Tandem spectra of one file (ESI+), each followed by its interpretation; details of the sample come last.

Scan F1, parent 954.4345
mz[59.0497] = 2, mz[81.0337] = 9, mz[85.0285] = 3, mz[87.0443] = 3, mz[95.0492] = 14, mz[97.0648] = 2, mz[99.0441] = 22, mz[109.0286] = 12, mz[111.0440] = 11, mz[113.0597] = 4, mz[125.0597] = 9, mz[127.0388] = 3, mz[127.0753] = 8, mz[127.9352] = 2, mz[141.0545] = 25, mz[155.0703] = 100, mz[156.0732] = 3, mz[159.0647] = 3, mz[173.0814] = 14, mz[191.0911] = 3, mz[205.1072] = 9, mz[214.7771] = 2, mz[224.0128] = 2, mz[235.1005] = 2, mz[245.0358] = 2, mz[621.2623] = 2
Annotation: Low-mass fragments fit 155.0703 C8H11O3+, 141.0545 C7H9O3+, 127.0753 C7H11O2+, 125.0597 C7H9O2+, 111.0440 C6H7O2+, 109.0286 C6H5O2+, 99.0441 C5H7O2+, 95.0492 C6H7O+, 81.0337 C5H5O+. Formula: undetermined. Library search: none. tR 4.5 min.

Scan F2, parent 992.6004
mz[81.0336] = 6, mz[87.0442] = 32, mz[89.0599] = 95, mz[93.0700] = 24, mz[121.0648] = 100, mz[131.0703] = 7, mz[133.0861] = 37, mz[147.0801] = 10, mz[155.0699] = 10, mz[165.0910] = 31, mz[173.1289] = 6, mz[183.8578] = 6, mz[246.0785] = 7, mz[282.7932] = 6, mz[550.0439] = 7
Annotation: Low-mass fragments fit 173.1289 C8H17N2O2+, 133.0861 C6H13O3+, 131.0703 C6H11O3+, 121.0648 C8H9O+, 93.0700 C7H9+, 89.0599 C4H9O2+, 87.0442 C4H7O2+, 81.0336 C5H5O+. Often a marker: 133.0861 (polyethylene glycol unit), 89.0599 (polyethylene glycol unit); isomers are possible. Formula: undetermined. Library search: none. tR 4.6 min.

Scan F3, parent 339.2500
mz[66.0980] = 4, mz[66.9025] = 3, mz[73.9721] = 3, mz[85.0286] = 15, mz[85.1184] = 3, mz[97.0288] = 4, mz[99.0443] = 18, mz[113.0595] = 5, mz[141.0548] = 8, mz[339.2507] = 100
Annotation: Ion formula probably C18H36NaO4+. A better scan would help confirm this. Estimated probability 0.71. tR 4.5 min.
Peaks:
  m/z 85.0286 C4H5O2+
  m/z 97.0288 C5H5O2+
  m/z 99.0443 C5H7O2+
  m/z 113.0595 C6H9O2+
  m/z 339.2507 C18H36NaO4+ precursor
Possible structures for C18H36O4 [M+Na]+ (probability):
  9,10-Dihydroxystearic acid, CCCCCCCCC(O)C(O)CCCCCCCC(=O)O (0.13)
  something else (0.87)

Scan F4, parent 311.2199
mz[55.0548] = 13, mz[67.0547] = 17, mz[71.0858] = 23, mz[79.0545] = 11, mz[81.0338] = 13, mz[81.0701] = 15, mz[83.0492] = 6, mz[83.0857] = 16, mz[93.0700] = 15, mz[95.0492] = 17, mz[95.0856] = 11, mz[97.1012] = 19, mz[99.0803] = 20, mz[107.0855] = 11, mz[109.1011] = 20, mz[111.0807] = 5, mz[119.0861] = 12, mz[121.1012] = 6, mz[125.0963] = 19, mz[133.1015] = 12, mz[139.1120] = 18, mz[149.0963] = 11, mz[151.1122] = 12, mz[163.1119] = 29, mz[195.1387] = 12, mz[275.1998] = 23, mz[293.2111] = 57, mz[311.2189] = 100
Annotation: Ion formula probably C16H32NaO4+. The call may need more than this one scan. Estimated probability 0.50. tR 4.7 min.
Peaks:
  m/z 55.0548 C4H7+
  m/z 67.0547 C5H7+
  m/z 71.0858 C5H11+
  m/z 79.0545 C6H7+
  m/z 81.0338 C5H5O+
  m/z 81.0701 C6H9+
  m/z 83.0492 C5H7O+
  m/z 83.0857 C6H11+
  m/z 93.0700 C7H9+
  m/z 95.0492 C6H7O+
  m/z 95.0856 C7H11+
  m/z 97.1012 C7H13+
  m/z 99.0803 C6H11O+
  m/z 107.0855 C8H11+
  m/z 109.1011 C8H13+
  m/z 111.0807 C7H11O+
  m/z 119.0861 C9H11+
  m/z 121.1012 C9H13+
  m/z 125.0963 C8H13O+
  m/z 133.1015 C10H13+
  m/z 139.1120 C9H15O+
  m/z 149.0963 C10H13O+
  m/z 151.1122 C10H15O+
  m/z 163.1119 C11H15O+
  m/z 311.2189 C16H32NaO4+ precursor

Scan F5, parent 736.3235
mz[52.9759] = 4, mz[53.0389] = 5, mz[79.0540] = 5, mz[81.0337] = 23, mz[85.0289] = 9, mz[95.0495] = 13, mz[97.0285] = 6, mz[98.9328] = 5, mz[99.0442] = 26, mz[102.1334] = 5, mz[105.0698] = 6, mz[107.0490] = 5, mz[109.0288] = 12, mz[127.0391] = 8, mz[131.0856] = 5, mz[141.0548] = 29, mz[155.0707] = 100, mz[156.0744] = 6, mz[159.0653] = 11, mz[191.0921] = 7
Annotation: Ranked ion formulas (unconfirmed): C29H54NO20+ (score 0.70, explains 86%). If C29H54NO20+: fragment formulas: 191.0921 C8H15O5+, 159.0653 C7H11O4+, 155.0707 C8H11O3+, 141.0548 C7H9O3+, 131.0856 C10H11+, 127.0391 C6H7O3+, 109.0288 C6H5O2+, 107.0490 C7H7O+, 105.0698 C8H9+, 99.0442 C5H7O2+, 97.0285 C5H5O2+, 95.0495 C6H7O+, 85.0289 C4H5O2+, 81.0337 C5H5O+, 79.0540 C6H7+, 53.0389 C4H5+. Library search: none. tR 4.6 min.

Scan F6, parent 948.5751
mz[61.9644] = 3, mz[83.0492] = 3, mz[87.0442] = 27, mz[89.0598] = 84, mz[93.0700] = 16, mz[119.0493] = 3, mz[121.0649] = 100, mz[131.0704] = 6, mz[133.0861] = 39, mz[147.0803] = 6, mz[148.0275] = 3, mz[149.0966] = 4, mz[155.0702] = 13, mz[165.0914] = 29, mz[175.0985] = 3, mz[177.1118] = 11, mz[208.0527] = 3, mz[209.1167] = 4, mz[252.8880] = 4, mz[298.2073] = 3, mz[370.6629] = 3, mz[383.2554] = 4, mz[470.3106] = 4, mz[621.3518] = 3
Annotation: Low-mass fragments fit 165.0914 C10H13O2+, 155.0702 C8H11O3+, 133.0861 C6H13O3+, 131.0704 C6H11O3+, 121.0649 C8H9O+, 93.0700 C7H9+, 89.0598 C4H9O2+, 87.0442 C4H7O2+. Often a marker: 133.0861 (polyethylene glycol unit), 89.0598 (polyethylene glycol unit); isomers are possible. Formula: undetermined. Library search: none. tR 4.5 min.

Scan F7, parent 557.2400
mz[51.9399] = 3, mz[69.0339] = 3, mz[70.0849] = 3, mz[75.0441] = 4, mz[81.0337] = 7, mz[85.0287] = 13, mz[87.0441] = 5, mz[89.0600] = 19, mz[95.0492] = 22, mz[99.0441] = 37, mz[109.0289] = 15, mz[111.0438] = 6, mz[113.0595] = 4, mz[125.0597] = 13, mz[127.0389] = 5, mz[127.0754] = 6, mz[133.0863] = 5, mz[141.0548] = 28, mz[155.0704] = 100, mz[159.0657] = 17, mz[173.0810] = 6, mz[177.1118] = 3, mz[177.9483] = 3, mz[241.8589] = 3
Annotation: Low-mass fragments fit 173.0810 C8H13O4+, 159.0657 C7H11O4+, 155.0704 C8H11O3+, 141.0548 C7H9O3+, 127.0754 C7H11O2+, 125.0597 C7H9O2+, 111.0438 C6H7O2+, 109.0289 C6H5O2+, 99.0441 C5H7O2+, 95.0492 C6H7O+, 89.0600 C4H9O2+, 87.0441 C4H7O2+, 85.0287 C4H5O2+, 81.0337 C5H5O+. Often a marker: 89.0600 (polyethylene glycol unit); isomers are possible. Ranked ion formulas (unconfirmed): C30H37O10+ (score 0.16, explains 95%). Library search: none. tR 4.5 min.

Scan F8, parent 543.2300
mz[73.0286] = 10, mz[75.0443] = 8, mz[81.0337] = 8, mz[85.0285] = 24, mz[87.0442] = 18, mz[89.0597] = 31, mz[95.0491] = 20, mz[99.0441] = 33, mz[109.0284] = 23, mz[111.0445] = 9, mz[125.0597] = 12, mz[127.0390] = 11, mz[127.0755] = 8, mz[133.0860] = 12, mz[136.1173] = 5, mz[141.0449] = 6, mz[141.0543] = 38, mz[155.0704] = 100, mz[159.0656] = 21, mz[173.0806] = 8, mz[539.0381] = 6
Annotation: Low-mass fragments fit 159.0656 C7H11O4+, 155.0704 C8H11O3+, 141.0543 C7H9O3+, 141.0449 C9H5N2+, 133.0860 C6H13O3+, 127.0755 C7H11O2+, 127.0390 C6H7O3+, 125.0597 C7H9O2+, 111.0445 C6H7O2+, 109.0284 C6H5O2+, 99.0441 C5H7O2+, 95.0491 C6H7O+, 89.0597 C4H9O2+, 87.0442 C4H7O2+, 85.0285 C4H5O2+, 81.0337 C5H5O+, 75.0443 C3H7O2+, 73.0286 C3H5O2+. Often a marker: 89.0597 (polyethylene glycol unit); isomers are possible. Ranked ion formulas (unconfirmed): C23H35N4O11+ (score 0.12, explains 97%). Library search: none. tR 4.5 min.

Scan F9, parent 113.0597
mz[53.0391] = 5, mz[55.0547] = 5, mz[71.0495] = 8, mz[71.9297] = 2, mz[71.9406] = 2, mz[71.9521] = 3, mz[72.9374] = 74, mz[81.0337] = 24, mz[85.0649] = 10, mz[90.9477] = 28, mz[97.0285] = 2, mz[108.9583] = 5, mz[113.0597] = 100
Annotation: Ion C6H9O2+, likely [M+H]+ of C6H8O2; structure open. tR 4.6 min.

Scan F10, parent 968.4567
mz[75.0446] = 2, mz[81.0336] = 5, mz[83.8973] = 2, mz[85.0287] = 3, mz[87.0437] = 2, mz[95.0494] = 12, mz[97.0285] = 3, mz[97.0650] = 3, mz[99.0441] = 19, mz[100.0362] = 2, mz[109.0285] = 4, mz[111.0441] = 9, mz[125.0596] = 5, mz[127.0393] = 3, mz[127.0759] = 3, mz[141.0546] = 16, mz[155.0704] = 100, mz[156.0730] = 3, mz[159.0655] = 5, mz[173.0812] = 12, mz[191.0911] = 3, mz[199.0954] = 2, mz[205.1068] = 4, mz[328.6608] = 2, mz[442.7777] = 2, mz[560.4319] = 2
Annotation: Low-mass fragments fit 173.0812 C8H13O4+, 155.0704 C8H11O3+, 141.0546 C7H9O3+, 111.0441 C6H7O2+, 99.0441 C5H7O2+, 95.0494 C6H7O+, 81.0336 C5H5O+. Formula: undetermined. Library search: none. tR 4.6 min.

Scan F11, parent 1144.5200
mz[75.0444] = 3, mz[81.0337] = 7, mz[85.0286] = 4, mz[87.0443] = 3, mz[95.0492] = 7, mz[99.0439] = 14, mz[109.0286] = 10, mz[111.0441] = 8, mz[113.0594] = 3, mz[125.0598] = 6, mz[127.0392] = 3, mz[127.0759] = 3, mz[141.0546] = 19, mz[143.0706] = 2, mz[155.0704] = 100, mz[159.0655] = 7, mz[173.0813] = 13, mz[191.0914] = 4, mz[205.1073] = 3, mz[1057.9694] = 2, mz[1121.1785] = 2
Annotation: Low-mass fragments fit 173.0813 C8H13O4+, 159.0655 C7H11O4+, 155.0704 C8H11O3+, 141.0546 C7H9O3+, 125.0598 C7H9O2+, 111.0441 C6H7O2+, 109.0286 C6H5O2+, 99.0439 C5H7O2+, 95.0492 C6H7O+, 81.0337 C5H5O+. Formula: undetermined. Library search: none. tR 4.7 min.

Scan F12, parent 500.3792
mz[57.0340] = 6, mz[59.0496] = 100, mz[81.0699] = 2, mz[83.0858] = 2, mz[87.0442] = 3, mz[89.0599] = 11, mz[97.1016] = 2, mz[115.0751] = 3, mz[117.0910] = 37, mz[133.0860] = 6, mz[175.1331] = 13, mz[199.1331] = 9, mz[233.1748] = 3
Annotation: Likely PPG (8), CC(O)COC(C)COC(C)COC(C)COC(C)COC(C)COC(C)COC(C)CO (C24H50O9, [M+NH4]+). Class: Organooxygen compounds. Estimated probability 0.71. tR 4.6 min.
Peaks:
  m/z 57.0340 C3H5O+
  m/z 59.0496 C3H7O+
  m/z 89.0599 C4H9O2+
  m/z 117.0910 C6H13O2+
  m/z 133.0860 C6H13O3+
  m/z 175.1331 C9H19O3+
  m/z 199.1331 C11H19O3+
Possible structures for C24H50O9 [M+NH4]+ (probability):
  PPG (8), CC(O)COC(C)COC(C)COC(C)COC(C)COC(C)COC(C)COC(C)CO (0.71)
  CC(O)COC(C)COC(C)COC(C)COCC(C)OCC(C)OCC(C)OCC(C)O (0.06)
  something else (0.23)

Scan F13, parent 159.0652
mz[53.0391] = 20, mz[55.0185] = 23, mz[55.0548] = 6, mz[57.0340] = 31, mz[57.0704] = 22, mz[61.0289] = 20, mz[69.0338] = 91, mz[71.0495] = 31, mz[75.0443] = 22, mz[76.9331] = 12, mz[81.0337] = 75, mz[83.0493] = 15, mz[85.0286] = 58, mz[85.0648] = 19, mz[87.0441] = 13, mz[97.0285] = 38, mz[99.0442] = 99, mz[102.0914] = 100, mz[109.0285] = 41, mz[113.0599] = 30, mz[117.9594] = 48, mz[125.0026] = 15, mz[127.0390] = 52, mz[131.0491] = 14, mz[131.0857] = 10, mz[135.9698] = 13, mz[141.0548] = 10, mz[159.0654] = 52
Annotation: Ion C7H11O4+, likely [M+H]+ of C7H10O4; structure open. Estimated probability 0.75. tR 4.7 min.
Peaks:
  m/z 53.0391 C4H5+
  m/z 55.0185 C3H3O+
  m/z 55.0548 C4H7+
  m/z 57.0340 C3H5O+
  m/z 57.0704 C4H9+
  m/z 61.0289 C2H5O2+
  m/z 69.0338 C4H5O+
  m/z 71.0495 C4H7O+
  m/z 75.0443 C3H7O2+
  m/z 81.0337 C5H5O+
  m/z 83.0493 C5H7O+
  m/z 85.0286 C4H5O2+
  m/z 85.0648 C5H9O+
  m/z 87.0441 C4H7O2+
  m/z 97.0285 C5H5O2+
  m/z 99.0442 C5H7O2+
  m/z 109.0285 C6H5O2+
  m/z 113.0599 C6H9O2+
  m/z 127.0390 C6H7O3+
  m/z 141.0548 C7H9O3+
  m/z 159.0654 C7H11O4+ precursor

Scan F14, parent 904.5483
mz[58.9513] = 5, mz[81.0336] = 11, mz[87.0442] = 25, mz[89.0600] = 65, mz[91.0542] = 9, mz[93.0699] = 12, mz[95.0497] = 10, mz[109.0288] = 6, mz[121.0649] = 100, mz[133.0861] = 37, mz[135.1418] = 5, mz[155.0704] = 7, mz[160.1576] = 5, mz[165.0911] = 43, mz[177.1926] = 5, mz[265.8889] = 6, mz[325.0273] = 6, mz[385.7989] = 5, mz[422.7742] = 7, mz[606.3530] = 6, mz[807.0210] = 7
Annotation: [M+NH4]+ of C42H78O19; best candidate, uncertain: OCCOCCOCCOCCOCCOCCOCCOCCOCCOCCOCCOCCOCCOCCOCCOCCOCCOCCOc1ccccc1. Estimated probability 0.63. tR 4.5 min.
Peaks:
  m/z 81.0336 C5H5O+
  m/z 87.0442 C4H7O2+
  m/z 89.0600 C4H9O2+
  m/z 91.0542 C7H7+
  m/z 93.0699 C7H9+
  m/z 95.0497 C6H7O+
  m/z 109.0288 C6H5O2+
  m/z 121.0649 C8H9O+
  m/z 133.0861 C6H13O3+
  m/z 155.0704 C8H11O3+
  m/z 165.0911 C10H13O2+
Possible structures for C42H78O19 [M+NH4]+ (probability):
  OCCOCCOCCOCCOCCOCCOCCOCCOCCOCCOCCOCCOCCOCCOCCOCCOCCOCCOc1ccccc1 (0.63)
  something else (0.37)

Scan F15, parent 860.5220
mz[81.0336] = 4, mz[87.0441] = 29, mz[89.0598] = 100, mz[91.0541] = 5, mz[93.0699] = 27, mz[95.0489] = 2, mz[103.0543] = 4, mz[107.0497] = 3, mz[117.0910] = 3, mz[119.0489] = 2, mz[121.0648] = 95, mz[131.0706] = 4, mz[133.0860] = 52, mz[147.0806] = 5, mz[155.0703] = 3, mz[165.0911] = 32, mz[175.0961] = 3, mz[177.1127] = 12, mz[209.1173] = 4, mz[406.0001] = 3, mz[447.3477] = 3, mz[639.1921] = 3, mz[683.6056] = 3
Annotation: Low-mass fragments fit 133.0860 C6H13O3+, 121.0648 C8H9O+, 93.0699 C7H9+, 89.0598 C4H9O2+, 87.0441 C4H7O2+. Often a marker: 133.0860 (polyethylene glycol unit), 89.0598 (polyethylene glycol unit); isomers are possible. Formula: undetermined. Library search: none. tR 4.5 min.

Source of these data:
Source: Homo sapiens
MS platform: Q Exactive
Time: 12:00 h
Material: saliva
Extract: 80% methanol
Dataset: SEED - Saliva Dataset
MassIVE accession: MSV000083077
